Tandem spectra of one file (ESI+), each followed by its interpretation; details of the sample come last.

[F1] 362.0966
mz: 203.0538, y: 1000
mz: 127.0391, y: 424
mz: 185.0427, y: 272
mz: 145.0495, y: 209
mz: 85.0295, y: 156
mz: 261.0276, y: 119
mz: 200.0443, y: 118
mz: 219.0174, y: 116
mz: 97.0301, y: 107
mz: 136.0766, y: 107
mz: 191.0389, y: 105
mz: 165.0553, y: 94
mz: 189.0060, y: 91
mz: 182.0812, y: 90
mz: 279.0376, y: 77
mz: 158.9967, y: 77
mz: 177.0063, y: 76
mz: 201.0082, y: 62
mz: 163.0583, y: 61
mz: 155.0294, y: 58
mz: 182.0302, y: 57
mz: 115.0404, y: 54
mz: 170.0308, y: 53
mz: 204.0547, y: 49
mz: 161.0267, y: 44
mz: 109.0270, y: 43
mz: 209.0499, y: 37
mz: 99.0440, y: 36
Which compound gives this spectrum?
Losses from the precursor: C6H10O5 to 200.0443. Low-mass fragments fit 136.0766 C8H10NO+, 127.0391 C6H7O3+. Eluted at 23 s.

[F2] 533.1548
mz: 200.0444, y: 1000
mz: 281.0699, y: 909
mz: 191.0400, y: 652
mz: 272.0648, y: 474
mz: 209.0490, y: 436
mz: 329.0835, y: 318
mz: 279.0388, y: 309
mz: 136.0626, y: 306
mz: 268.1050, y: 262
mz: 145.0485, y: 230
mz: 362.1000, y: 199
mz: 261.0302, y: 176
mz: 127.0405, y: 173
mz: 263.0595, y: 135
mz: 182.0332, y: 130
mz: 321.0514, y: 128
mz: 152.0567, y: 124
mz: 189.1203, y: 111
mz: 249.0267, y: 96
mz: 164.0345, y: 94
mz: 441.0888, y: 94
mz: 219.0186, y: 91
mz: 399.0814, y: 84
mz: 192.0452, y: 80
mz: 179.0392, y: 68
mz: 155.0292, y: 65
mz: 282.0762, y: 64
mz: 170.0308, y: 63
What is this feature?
Losses from the precursor: C12H20O10 to 209.0490. Low-mass fragments fit 136.0626 C5H6N5+. Eluted at 23 s.

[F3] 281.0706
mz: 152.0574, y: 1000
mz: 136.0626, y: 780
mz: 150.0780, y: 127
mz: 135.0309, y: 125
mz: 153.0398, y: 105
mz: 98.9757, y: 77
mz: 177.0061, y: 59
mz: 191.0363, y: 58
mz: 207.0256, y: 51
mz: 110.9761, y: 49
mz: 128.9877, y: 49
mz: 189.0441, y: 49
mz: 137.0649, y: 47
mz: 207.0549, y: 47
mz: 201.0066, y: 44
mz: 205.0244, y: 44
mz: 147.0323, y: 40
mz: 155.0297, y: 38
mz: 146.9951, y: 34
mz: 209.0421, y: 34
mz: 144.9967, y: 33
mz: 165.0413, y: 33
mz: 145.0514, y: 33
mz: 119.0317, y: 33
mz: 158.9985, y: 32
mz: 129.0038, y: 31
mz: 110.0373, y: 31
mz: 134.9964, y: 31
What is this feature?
Low-mass fragments fit 135.0309 C5H3N4O+. Eluted at 26 s.

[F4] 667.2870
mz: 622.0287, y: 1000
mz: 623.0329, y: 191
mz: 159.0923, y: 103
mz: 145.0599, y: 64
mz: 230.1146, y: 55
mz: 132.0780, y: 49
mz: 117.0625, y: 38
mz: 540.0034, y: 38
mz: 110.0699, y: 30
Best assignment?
Best ion formula, uncertain: C31H44KN6O8+. Another ion of the same compound would help confirm this. Much of the strong signal is not assigned to this ion. Eluted at 222 s.

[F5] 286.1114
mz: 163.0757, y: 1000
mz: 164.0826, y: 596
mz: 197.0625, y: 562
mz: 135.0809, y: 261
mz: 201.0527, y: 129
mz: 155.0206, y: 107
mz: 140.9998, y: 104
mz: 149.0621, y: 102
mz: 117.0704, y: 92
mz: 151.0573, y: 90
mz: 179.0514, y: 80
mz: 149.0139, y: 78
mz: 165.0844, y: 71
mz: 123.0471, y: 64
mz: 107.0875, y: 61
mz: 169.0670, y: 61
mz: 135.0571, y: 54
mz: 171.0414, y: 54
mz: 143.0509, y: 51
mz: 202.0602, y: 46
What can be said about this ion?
Low-mass fragments fit 135.0809 C9H11O+, 117.0704 C9H9+. Eluted at 231 s.

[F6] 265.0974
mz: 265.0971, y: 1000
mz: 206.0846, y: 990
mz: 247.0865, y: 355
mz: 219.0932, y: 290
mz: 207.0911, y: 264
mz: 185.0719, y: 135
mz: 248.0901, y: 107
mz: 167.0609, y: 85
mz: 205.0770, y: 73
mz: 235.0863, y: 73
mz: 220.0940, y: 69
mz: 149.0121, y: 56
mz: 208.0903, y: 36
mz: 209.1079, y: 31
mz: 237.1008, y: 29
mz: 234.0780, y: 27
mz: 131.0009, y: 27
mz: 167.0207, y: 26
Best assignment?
[M+H]+ of C16H12N2O2, probably Perlolyrine, OCc1ccc(-c2nccc3c2[nH]c2ccccc23)o1. Confidence 0.74. Eluted at 236 s.
Assigned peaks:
  167.0609 C11H7N2+ from *c1nccc2c1[nH]c1ccccc12
  185.0719 C11H9N2O+
  205.0770 C14H9N2+
  206.0846 C14H10N2+•
  219.0932 C15H11N2+
  265.0971 C16H13N2O2+ (precursor)
Ranked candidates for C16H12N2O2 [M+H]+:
  0.74 Perlolyrine, OCc1ccc(-c2nccc3c2[nH]c2ccccc23)o1
  0.26 something else

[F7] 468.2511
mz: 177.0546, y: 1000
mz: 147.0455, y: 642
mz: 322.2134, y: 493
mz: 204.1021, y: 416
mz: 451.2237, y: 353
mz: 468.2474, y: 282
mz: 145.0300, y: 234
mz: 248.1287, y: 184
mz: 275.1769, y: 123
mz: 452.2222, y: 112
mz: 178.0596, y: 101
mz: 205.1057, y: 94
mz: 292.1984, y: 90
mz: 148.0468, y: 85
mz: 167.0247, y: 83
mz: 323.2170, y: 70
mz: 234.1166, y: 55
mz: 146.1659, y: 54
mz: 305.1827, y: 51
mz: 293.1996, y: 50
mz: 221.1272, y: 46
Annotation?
Tentatively COc1cc(C=CC(=O)NCCCCN(CCCN)C(=O)C=Cc2ccc(O)cc2)ccc1O or a related isomer (C26H33N3O5, [M+H]+). Likely class: Cinnamic acids and derivatives. Confidence 0.53. Eluted at 237 s.
Assigned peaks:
  145.0300 C9H5O2+
  146.1659 C7H20N3+
  147.0455 C9H7O2+
  177.0546 C10H9O3+
  204.1021 C12H14NO2+
  248.1287 C14H18NO3+
  275.1769 C16H23N2O2+
  322.2134 C17H28N3O3+
  451.2237 C26H31N2O5+
  468.2474 C26H34N3O5+ (precursor)
Ranked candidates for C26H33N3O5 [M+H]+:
  0.12 COc1cc(C=CC(=O)NCCCCN(CCCN)C(=O)C=Cc2ccc(O)cc2)ccc1O
  0.11 COc1cc(C=CC(=O)NCCCCNCCCNC(=O)C=Cc2ccc(O)cc2)ccc1O
  0.10 COc1cc(C=CC(=O)N(CCCCN)CCCNC(=O)C=Cc2ccc(O)cc2)ccc1O
  0.05 COc1cc(C=CC(=O)NCCCNCCCCNC(=O)C=Cc2ccc(O)cc2)ccc1O
  0.62 something else

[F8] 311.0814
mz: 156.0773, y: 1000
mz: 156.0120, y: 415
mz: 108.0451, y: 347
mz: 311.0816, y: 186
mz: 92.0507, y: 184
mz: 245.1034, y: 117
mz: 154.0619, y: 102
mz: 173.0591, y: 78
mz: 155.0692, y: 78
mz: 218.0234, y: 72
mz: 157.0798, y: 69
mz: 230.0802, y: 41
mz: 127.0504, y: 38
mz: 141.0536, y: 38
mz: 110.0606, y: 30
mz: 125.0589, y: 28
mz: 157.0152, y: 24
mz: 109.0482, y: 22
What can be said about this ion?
[M+H]+ of C12H14N4O4S, probably Sulfadimethoxine, COc1cc(NS(=O)(=O)c2ccc(N)cc2)nc(OC)n1. Likely class: Benzene and substituted derivatives. Confidence 0.79. Eluted at 262 s.
Assigned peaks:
  92.0507 C6H6N+ from *c1ccc(N)cc1
  108.0451 C6H6NO+
  154.0619 C6H8N3O2+ from *Nc1cc(OC)nc(OC)n1
  156.0120 C6H6NO2S+ from *S(=O)(=O)c1ccc(N)cc1
  156.0773 C6H10N3O2+ from *Nc1cc(OC)nc(OC)n1
  218.0234 C6H8N3O4S+ from *S(=O)(=O)Nc1cc(OC)nc(OC)n1
  245.1034 C12H13N4O2+
  311.0816 C12H15N4O4S+ (precursor)
Ranked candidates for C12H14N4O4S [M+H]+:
  0.79 Sulfadimethoxine, COc1cc(NS(=O)(=O)c2ccc(N)cc2)nc(OC)n1
  0.09 sulphamoprine, COc1cc(OC)nc(NS(=O)(=O)c2ccc(N)cc2)n1
  0.05 Sulfadoxine, COc1ncnc(NS(=O)(=O)c2ccc(N)cc2)c1OC
  0.07 something else

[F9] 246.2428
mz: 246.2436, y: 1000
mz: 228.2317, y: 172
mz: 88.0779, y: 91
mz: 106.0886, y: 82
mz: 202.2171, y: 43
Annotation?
Ion formula C14H32NO2+; adduct and structure open. This scan alone may not settle the call. Eluted at 303 s.

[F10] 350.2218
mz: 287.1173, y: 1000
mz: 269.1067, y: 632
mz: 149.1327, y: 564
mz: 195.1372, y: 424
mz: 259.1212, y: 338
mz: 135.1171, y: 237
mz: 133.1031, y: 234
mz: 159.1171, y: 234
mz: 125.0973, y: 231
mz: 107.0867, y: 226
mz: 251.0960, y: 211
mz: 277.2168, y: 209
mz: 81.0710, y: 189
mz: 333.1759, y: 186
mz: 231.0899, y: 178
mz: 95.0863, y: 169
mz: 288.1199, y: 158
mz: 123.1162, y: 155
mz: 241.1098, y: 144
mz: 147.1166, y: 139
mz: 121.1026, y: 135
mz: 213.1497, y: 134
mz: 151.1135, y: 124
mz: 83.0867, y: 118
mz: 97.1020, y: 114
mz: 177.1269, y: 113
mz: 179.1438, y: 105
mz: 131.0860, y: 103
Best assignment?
Low-mass fragments fit 159.1171 C12H15+, 149.1327 C11H17+, 135.1171 C10H15+, 131.0860 C10H11+, 97.1020 C7H13+, 95.0863 C7H11+. Eluted at 312 s.

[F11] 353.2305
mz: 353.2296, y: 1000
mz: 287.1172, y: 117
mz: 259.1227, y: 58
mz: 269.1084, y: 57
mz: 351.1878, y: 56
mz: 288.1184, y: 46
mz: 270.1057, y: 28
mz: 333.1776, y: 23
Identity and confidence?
Best ion formula, uncertain: C18H34NaO5+. This scan alone may not settle the call. Eluted at 313 s.

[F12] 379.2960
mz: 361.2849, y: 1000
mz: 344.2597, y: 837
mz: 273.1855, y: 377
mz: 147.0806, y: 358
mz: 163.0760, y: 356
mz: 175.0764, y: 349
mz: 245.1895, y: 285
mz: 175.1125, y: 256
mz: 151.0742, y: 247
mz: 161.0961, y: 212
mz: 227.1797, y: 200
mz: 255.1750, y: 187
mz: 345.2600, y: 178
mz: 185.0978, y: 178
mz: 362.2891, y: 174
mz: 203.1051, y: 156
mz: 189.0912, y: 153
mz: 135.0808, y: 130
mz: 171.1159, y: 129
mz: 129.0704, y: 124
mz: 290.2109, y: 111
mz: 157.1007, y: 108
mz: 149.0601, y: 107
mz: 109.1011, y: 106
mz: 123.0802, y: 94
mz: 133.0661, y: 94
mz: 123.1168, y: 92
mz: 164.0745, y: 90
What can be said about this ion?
Ion C22H39N2O3+, likely [M+H]+ of C22H38N2O3; structure open. Confidence 0.77. Eluted at 321 s.
Assigned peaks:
  109.1011 C8H13+
  123.0802 C8H11O+
  123.1168 C9H15+
  129.0704 C10H9+
  133.0661 C9H9O+
  135.0808 C9H11O+
  147.0806 C10H11O+
  149.0601 C9H9O2+
  161.0961 C11H13O+
  163.0760 C10H11O2+
  175.0764 C11H11O2+
  175.1125 C12H15O+
  185.0978 C13H13O+
  189.0912 C12H13O2+
  344.2597 C22H34NO2+

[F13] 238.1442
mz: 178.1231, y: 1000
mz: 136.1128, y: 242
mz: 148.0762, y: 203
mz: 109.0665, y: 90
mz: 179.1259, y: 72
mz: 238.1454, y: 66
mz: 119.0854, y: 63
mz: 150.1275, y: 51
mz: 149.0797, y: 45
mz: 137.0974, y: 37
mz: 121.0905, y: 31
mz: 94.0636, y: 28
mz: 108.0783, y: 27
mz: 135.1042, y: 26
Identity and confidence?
Ion C13H20NO3+, likely [M+H]+ of C13H19NO3; structure open. Confidence 0.86. Eluted at 326 s.
Assigned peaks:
  119.0854 C9H11+
  136.1128 C9H14N+
  148.0762 C9H10NO+
  150.1275 C10H16N+
  178.1231 C11H16NO+
  238.1454 C13H20NO3+ (precursor)

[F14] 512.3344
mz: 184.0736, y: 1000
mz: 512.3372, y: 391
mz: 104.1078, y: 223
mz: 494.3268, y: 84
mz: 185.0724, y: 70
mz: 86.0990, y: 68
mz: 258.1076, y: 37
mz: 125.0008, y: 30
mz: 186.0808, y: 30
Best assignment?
A weak lead: LPC 16:0;O, C24H50NO8P, [M+H]+. Confidence 0.99. Eluted at 353 s.
Assigned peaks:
  104.1078 C5H14NO+
  184.0736 C5H15NO4P+
  494.3268 C24H49NO7P+
  512.3372 C24H51NO8P+ (precursor)

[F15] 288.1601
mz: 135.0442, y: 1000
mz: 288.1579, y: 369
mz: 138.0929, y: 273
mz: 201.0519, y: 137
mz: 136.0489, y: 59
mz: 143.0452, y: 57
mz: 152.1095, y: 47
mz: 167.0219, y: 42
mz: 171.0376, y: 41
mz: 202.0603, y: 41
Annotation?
Best ion formula, uncertain: C17H22NO3+. This scan alone may not settle the call. Confidence 0.78. Eluted at 357 s.
Assigned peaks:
  135.0442 C8H7O2+
  288.1579 C17H22NO3+ (precursor)

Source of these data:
Source given for the study: food metagenome
Acquired on: maXis
Study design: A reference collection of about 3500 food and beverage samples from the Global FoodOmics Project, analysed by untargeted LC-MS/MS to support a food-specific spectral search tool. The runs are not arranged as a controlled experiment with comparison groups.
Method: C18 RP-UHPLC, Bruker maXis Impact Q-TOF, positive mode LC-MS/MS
Extract: ethanol
Material: food and beverage
Data set: Global Foodomics dataset 3500
